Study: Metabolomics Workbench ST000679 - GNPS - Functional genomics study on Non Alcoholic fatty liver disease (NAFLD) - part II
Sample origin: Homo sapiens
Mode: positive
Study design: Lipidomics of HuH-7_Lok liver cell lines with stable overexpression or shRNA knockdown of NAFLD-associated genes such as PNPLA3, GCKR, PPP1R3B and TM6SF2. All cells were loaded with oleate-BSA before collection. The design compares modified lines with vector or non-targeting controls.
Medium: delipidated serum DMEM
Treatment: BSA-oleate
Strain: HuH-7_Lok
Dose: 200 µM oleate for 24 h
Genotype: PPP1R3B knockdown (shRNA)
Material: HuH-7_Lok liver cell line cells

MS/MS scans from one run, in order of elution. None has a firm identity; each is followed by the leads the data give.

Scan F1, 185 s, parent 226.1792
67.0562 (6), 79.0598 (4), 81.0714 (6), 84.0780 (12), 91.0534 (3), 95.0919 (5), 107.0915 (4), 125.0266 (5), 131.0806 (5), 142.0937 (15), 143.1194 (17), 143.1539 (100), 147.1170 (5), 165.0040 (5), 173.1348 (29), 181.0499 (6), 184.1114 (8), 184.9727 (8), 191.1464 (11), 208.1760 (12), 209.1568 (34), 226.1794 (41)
The ion is C13H24NO2+. A better scan would help confirm this. Much of the strong signal is not assigned to this ion.

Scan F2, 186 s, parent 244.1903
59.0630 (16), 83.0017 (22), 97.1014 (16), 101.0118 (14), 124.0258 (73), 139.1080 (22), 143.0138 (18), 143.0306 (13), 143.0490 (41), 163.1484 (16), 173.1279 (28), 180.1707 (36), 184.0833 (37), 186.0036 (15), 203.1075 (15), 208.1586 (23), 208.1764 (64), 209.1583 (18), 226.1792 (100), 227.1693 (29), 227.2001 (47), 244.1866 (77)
Losses from the precursor: H2O to 226.1792. Low-mass fragments fit 97.1014 C7H13+.

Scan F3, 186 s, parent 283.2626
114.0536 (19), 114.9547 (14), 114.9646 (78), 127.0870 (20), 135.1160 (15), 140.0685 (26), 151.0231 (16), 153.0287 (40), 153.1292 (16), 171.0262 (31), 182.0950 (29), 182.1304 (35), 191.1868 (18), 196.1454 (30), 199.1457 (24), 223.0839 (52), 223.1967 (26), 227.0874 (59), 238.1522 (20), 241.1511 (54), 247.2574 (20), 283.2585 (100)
Unknown.

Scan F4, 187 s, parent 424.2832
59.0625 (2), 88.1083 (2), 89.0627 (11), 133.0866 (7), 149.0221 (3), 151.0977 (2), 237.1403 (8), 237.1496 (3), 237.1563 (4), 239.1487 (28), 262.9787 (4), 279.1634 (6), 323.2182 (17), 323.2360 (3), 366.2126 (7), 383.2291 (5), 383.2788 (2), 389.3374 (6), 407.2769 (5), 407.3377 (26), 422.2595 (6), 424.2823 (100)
Low-mass fragments fit 133.0866 C6H13O3+.

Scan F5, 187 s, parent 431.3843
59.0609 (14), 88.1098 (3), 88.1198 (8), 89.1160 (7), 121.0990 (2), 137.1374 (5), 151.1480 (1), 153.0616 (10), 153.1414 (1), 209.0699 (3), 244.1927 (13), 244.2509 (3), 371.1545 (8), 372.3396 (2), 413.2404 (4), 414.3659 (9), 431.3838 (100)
Low-mass fragments fit 151.1480 C11H19+, 59.0609 C2H7N2+.

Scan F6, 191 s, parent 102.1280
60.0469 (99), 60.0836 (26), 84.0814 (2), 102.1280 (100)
Best ion formula, uncertain: C6H16N+.

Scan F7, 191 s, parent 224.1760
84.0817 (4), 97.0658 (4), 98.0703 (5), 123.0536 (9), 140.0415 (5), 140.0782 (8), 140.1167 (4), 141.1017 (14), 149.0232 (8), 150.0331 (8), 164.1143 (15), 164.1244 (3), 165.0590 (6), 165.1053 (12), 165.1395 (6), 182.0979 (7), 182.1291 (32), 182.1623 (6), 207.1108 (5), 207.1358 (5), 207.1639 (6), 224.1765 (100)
Best ion formula, uncertain: C12H22N3O+.

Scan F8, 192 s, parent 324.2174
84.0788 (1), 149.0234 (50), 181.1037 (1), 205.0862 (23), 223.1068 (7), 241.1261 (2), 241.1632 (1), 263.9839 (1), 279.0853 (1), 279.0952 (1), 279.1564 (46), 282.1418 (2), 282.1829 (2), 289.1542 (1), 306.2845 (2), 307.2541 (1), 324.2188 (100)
Best ion formula, uncertain: C18H30NO4+. The call may need more than this one scan.

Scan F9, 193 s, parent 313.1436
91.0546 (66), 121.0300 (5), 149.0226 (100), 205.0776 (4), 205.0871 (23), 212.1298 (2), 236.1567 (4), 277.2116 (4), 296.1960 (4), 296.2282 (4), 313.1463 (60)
Candidate ion formulas, none certain: C19H21O4+ 0.93. If right, neutral C19H20O4, [M+H]+. Under C19H21O4+: fragment formulas: 205.0871 C12H13O3+, 149.0226 C8H5O3+, 91.0546 C7H7+.

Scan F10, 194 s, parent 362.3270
57.0720 (4), 71.0866 (3), 85.1017 (3), 95.0849 (4), 109.1012 (2), 253.2527 (25, C17H33O+), 271.2622 (6, C17H35O2+ (loss of C3H9NO2)), 327.2903 (100, C20H39O3+ (loss of H2O + NH3)), 345.3011 (61, C20H41O4+ (loss of NH3)), 362.3252 (20, C20H44NO4+ precursor)
Likely the lipid MG 17:0 (C20H40O4, [M+NH4]+).

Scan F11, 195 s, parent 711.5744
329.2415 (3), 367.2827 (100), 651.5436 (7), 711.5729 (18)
Likely the lipid MG 17:0 (C20H40O4, [2M+Na]+). Another ion of the same compound would help confirm this.

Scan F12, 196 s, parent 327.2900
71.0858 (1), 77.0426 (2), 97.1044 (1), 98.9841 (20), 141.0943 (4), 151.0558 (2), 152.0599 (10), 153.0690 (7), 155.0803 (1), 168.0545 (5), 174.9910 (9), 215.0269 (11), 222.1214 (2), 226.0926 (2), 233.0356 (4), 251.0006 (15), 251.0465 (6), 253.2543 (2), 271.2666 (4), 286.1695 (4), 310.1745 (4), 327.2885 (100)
Best ion formula, uncertain: C20H39O3+. Another ion of the same compound would help confirm this.

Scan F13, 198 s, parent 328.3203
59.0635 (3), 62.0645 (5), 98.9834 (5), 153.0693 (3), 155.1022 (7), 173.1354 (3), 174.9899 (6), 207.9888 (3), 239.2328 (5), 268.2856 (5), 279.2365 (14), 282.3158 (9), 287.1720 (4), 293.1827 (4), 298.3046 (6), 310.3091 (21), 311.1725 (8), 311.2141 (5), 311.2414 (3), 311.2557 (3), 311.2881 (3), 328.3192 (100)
Best ion formula, uncertain: C20H42NO2+.

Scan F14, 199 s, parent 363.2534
57.0738 (10), 99.1231 (4), 109.1072 (2), 149.0234 (88, C8H5O3+), 237.1112 (3), 242.9502 (3), 242.9738 (4), 247.1314 (17, C15H19O3+), 251.0453 (16), 265.1370 (7), 327.2866 (2), 328.2525 (7), 328.2859 (11), 328.3013 (12), 328.3134 (4), 346.2760 (2), 346.2964 (6), 346.3141 (9), 363.2556 (100, C22H35O4+ precursor)
[M+H]+ of C22H34O4; a weak lead is Diheptyl phthalate, CCCCCCCOC(=O)c1ccccc1C(=O)OCCCCCCC or something close to it. A better scan would help confirm this.
Ranked candidates for C22H34O4 [M+H]+: Diheptyl phthalate, CCCCCCCOC(=O)c1ccccc1C(=O)OCCCCCCC (0.31); Diisoheptyl phthalate, CC(C)CCCCOC(=O)c1ccccc1C(=O)OCCCCC(C)C (0.06); other (0.63)

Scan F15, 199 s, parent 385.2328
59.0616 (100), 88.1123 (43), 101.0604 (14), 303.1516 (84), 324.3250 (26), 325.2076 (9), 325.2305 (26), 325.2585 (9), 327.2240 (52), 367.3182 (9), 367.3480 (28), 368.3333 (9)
Low-mass fragments fit 101.0604 C5H9O2+, 88.1123 C5H14N+.

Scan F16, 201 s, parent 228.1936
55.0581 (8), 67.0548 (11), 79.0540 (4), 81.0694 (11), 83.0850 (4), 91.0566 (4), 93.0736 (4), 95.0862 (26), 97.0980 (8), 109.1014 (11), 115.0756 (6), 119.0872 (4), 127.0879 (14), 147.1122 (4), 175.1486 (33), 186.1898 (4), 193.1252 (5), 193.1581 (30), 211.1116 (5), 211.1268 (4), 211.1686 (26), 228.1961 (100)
Low-mass fragments fit 83.0850 C6H11+, 81.0694 C6H9+.

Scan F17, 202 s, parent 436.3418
57.0723 (1), 71.0862 (2), 113.1307 (2), 149.0226 (41, C8H5O3+), 167.0331 (7, C8H7O4+), 217.0538 (2), 261.0454 (6), 261.1488 (3), 279.1534 (6), 291.2267 (2), 315.9976 (1), 353.2054 (2), 377.1311 (11), 383.3371 (2), 390.0454 (2), 391.2851 (48, C24H39O4+ (loss of C2H7N)), 395.1056 (1), 401.2313 (4), 401.3343 (3), 419.3713 (4), 419.3919 (1), 436.3440 (100, C26H46NO4+ precursor)
C26H46NO4+; most likely C26H42O4 as [M+NH4]+. No structure assigned. Class: Benzene and substituted derivatives. A better scan would help confirm this.

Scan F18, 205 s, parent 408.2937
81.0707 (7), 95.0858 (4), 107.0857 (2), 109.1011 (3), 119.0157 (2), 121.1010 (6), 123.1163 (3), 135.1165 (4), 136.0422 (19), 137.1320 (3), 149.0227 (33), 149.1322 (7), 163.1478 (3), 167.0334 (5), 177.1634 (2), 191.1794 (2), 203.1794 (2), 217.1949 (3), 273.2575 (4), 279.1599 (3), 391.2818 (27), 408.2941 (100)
C24H42NO2S+; most likely C24H41NO2S as [M+H]+. No structure assigned.

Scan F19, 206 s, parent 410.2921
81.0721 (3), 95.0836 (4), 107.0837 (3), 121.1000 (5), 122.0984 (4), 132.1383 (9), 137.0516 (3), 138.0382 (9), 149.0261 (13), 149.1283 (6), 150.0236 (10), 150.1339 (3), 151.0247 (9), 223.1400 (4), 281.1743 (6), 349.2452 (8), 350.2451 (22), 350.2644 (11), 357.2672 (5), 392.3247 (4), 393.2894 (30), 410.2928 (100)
Low-mass fragments fit 149.1283 C6H17N2O2+, 132.1383 C7H18NO+.

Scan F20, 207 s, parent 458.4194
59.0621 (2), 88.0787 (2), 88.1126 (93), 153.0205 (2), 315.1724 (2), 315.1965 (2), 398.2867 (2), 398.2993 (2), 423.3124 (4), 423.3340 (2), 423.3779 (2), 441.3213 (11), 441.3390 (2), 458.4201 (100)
Low-mass fragments fit 88.1126 C5H14N+. Candidate ion formulas, none certain: C27H56NO4+ 0.49.

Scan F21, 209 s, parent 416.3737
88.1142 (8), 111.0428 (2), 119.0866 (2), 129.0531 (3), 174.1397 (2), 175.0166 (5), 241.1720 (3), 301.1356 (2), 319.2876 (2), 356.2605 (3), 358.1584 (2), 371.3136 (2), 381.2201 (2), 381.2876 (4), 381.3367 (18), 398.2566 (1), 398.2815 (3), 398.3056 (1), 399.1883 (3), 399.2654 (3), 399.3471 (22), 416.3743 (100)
The ion is C24H50NO4+.

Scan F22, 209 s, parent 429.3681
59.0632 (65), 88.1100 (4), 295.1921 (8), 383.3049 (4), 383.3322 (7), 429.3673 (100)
The ion is C24H49N2O4+. Another ion of the same compound would help confirm this.
